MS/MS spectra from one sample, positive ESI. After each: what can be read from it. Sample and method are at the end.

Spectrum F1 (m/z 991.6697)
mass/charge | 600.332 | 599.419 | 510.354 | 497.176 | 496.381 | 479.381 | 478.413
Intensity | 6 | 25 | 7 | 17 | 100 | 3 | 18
assignment | - | C30H65O7P2+ | C25H53NO7P+ | - | - | - | -
The ion is C48H101N2O14P2+. This scan alone may not settle the call. Confidence 0.95. Eluted at 442 s.

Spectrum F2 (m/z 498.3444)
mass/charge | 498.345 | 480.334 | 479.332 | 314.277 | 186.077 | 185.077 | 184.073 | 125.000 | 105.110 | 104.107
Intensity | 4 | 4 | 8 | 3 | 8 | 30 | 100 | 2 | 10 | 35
Ion formula probably C24H51NO7P+. What was isolated is the M+2 isotope of that ion. Confidence 0.82. Eluted at 442 s.

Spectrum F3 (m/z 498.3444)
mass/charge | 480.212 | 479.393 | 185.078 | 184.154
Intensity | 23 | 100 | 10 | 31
Ion formula probably C24H51NO7P+. What was isolated is the M+2 isotope of that ion. Eluted at 442 s.

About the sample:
Source: Homo sapiens
Study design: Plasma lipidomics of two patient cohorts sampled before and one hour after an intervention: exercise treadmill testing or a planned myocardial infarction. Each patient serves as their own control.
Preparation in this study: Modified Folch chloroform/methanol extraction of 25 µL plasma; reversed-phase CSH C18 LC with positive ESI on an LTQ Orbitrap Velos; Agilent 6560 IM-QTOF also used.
Extract: modified Folch chloroform/methanol
Material: plasma
Method: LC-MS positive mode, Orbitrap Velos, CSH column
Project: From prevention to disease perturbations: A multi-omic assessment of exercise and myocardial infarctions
